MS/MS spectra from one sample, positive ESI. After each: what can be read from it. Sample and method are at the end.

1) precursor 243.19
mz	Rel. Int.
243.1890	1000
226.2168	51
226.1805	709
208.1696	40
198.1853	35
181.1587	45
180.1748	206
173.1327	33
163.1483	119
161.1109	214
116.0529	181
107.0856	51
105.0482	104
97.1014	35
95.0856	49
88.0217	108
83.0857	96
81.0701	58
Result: Small ions: 95.0856 C7H11+, 83.0857 C6H11+, 81.0701 C6H9+. Formula: undetermined. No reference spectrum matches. It comes off at 7.2 min.

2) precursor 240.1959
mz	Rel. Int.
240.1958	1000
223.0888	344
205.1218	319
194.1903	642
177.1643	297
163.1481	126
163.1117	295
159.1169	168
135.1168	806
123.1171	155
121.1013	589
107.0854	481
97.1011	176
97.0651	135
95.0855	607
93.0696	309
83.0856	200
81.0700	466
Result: Small ions: 163.1481 C12H19+, 135.1168 C10H15+, 123.1171 C9H15+, 121.1013 C9H13+, 107.0854 C8H11+, 97.1011 C7H13+, 97.0651 C6H9O+, 95.0855 C7H11+, 93.0696 C7H9+, 83.0856 C6H11+, 81.0700 C6H9+. Formula: undetermined. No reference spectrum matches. It comes off at 8.2 min.

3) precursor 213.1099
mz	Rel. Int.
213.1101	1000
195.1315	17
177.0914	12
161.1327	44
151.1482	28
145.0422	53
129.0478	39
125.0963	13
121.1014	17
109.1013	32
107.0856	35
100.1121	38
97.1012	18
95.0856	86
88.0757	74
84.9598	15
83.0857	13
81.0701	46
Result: Small ions: 97.1012 C7H13+, 88.0757 C4H10NO+, 83.0857 C6H11+. Formula: undetermined. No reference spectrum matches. It comes off at 6.9 min.

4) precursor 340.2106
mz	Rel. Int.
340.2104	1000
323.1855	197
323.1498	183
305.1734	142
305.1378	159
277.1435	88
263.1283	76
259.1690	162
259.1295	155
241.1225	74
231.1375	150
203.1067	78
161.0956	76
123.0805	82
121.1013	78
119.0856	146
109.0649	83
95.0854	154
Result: Small ions: 123.0805 C8H11O+, 121.1013 C9H13+, 119.0856 C9H11+, 109.0649 C7H9O+, 95.0854 C7H11+. Formula: undetermined. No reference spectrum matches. It comes off at 6.9 min.

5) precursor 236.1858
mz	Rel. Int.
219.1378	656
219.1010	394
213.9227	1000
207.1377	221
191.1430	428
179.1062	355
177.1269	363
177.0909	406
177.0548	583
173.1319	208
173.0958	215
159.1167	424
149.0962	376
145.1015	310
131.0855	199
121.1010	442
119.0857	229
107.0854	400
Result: Formula: undetermined. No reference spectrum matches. It comes off at 6.9 min.

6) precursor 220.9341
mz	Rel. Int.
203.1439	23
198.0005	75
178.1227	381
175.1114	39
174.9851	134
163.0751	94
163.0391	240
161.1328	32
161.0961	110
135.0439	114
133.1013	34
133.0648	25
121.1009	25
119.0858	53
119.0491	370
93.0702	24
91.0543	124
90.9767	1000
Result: Formula: undetermined. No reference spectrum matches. It comes off at 8.1 min.

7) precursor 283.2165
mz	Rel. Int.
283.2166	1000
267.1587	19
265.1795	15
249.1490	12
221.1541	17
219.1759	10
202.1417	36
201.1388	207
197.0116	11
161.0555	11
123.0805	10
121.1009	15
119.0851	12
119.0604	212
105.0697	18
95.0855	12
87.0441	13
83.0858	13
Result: Small ions: 121.1009 C9H13+, 119.0851 C9H11+, 119.0604 C7H7N2+, 105.0697 C8H9+, 95.0855 C7H11+, 83.0858 C6H11+. Formula: undetermined. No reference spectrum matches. It comes off at 7.6 min.

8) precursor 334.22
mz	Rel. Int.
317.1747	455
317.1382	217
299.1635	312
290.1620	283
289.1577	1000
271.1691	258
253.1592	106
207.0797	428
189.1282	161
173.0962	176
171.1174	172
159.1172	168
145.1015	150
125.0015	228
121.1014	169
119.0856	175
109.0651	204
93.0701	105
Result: Small ions: 171.1174 C13H15+, 159.1172 C12H15+, 145.1015 C11H13+, 121.1014 C9H13+, 119.0856 C9H11+, 109.0651 C7H9O+, 93.0701 C7H9+. Formula: undetermined. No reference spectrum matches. It comes off at 7.2 min.

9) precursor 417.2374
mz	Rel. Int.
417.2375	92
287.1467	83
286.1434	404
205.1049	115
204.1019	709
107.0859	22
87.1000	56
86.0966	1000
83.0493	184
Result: Small ions: 86.0966 C5H12N+, 83.0493 C5H7O+. Possible markers: 86.0966 (leucine or isoleucine immonium). Formula: undetermined. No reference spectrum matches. It comes off at 7.5 min.

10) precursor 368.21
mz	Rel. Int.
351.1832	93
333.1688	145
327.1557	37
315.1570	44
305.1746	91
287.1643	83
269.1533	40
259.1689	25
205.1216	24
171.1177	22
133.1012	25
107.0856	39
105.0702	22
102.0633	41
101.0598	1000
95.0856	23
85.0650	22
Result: Small ions: 101.0598 C5H9O2+. Formula: undetermined. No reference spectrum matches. It comes off at 7.1 min.

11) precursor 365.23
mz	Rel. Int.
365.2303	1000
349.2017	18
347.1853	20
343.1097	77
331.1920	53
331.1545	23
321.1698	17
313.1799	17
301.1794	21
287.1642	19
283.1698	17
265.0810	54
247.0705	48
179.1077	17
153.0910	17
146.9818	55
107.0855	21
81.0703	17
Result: Small ions: 107.0855 C8H11+, 81.0703 C6H9+. Formula: undetermined. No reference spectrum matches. It comes off at 8.2 min.

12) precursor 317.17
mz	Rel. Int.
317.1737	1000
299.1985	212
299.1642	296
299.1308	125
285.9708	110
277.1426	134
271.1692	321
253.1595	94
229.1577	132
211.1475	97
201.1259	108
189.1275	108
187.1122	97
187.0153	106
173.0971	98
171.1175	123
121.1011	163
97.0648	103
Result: Small ions: 171.1175 C13H15+, 121.1011 C9H13+, 97.0648 C6H9O+. Formula: undetermined. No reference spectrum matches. It comes off at 7.2 min.

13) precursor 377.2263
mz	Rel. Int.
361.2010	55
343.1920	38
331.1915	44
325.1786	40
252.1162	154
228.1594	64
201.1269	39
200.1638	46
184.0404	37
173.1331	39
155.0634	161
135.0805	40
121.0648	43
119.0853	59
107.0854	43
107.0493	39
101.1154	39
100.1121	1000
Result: Small ions: 119.0853 C9H11+, 100.1121 C6H14N+. Formula: undetermined. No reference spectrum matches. It comes off at 8.1 min.

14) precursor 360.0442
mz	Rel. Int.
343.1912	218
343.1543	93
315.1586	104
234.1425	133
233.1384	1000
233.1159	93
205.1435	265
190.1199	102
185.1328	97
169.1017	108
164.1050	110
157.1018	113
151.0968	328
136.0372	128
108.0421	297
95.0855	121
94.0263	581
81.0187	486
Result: Small ions: 157.1018 C12H13+, 95.0855 C7H11+. Formula: undetermined. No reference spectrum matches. It comes off at 8.0 min.

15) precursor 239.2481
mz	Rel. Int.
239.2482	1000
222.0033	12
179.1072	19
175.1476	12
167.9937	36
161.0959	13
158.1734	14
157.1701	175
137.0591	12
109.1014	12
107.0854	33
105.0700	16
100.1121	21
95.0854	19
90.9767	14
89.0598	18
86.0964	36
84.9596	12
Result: Small ions: 157.1701 C9H21N2+, 109.1014 C8H13+, 100.1121 C6H14N+, 95.0854 C7H11+, 86.0964 C5H12N+. Possible markers: 86.0964 (leucine or isoleucine immonium). Formula: undetermined. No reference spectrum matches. It comes off at 7.9 min.

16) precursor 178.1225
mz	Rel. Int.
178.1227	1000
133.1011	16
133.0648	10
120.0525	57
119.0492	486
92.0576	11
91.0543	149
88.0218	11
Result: Small ions: 91.0543 C7H7+. Possible markers: 91.0543 (benzyl or tropylium). Formula: undetermined. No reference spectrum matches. It comes off at 7.0 min.

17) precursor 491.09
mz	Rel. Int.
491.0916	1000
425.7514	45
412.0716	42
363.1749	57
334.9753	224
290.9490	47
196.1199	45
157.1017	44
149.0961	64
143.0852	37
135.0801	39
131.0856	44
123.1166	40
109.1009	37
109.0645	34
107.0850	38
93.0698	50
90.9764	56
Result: Small ions: 157.1017 C12H13+, 149.0961 C10H13O+, 143.0852 C11H11+, 131.0856 C10H11+, 123.1166 C9H15+, 109.1009 C8H13+, 107.0850 C8H11+, 93.0698 C7H9+. Formula: undetermined. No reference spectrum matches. It comes off at 7.8 min.

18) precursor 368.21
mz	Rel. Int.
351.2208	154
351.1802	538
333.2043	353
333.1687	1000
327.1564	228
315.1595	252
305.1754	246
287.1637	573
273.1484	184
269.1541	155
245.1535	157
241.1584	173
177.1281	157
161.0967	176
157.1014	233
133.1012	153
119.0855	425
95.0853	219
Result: Small ions: 157.1014 C12H13+, 133.1012 C10H13+, 119.0855 C9H11+, 95.0853 C7H11+. Formula: undetermined. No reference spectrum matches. It comes off at 7.6 min.

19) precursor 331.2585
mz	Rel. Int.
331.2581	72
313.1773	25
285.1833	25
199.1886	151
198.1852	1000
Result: Formula: undetermined. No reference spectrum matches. It comes off at 7.5 min.

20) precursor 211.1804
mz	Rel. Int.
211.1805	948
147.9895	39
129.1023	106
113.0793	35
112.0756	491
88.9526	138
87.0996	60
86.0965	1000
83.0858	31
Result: Small ions: 129.1023 C6H13N2O+, 86.0965 C5H12N+. Possible markers: 86.0965 (leucine or isoleucine immonium). Formula: undetermined. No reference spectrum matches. It comes off at 7.8 min.

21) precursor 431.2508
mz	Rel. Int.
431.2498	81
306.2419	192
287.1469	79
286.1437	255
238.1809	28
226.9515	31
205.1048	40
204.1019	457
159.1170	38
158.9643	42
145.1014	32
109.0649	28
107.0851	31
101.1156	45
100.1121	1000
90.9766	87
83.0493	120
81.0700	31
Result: Small ions: 100.1121 C6H14N+, 83.0493 C5H7O+. Formula: undetermined. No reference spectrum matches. It comes off at 7.4 min.

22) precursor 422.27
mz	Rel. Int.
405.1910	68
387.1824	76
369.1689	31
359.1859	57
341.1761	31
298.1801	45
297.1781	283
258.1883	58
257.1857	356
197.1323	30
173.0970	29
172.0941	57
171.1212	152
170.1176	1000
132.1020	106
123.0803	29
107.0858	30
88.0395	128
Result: Small ions: 170.1176 C9H16NO2+, 132.1020 C6H14NO2+, 88.0395 C3H6NO2+. Formula: undetermined. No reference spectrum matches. It comes off at 7.0 min.

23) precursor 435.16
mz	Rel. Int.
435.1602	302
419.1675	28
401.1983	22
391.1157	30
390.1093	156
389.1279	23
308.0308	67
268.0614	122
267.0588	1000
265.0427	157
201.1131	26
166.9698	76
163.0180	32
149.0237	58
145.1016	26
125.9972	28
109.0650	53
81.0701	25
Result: Small ions: 109.0650 C7H9O+. Formula: undetermined. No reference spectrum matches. It comes off at 7.3 min.

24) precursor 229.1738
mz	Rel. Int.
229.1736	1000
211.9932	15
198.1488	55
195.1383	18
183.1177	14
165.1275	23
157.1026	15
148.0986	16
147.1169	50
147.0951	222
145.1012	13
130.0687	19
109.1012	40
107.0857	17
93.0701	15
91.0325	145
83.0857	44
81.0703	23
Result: Small ions: 109.1012 C8H13+, 83.0857 C6H11+, 81.0703 C6H9+. Formula: undetermined. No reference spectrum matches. It comes off at 7.0 min.

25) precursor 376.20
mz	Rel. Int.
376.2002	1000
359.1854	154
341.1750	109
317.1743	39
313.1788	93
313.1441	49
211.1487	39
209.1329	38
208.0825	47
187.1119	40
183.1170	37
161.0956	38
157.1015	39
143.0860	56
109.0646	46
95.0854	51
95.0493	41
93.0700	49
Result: Small ions: 157.1015 C12H13+, 143.0860 C11H11+, 95.0854 C7H11+, 95.0493 C6H7O+, 93.0700 C7H9+. Formula: undetermined. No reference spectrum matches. It comes off at 7.7 min.

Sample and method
Source given for the study: environmental samples
Instrument: Q Exactive
Study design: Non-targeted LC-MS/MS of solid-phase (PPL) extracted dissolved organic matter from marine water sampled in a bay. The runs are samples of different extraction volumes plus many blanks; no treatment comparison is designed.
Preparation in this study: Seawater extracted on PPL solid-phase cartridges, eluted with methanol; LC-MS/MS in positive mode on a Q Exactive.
Extract: PPL solid-phase extraction
Material: seawater dissolved organic matter
Method: positive mode
Title: Marine DOM Hawaii K-Bay Survey
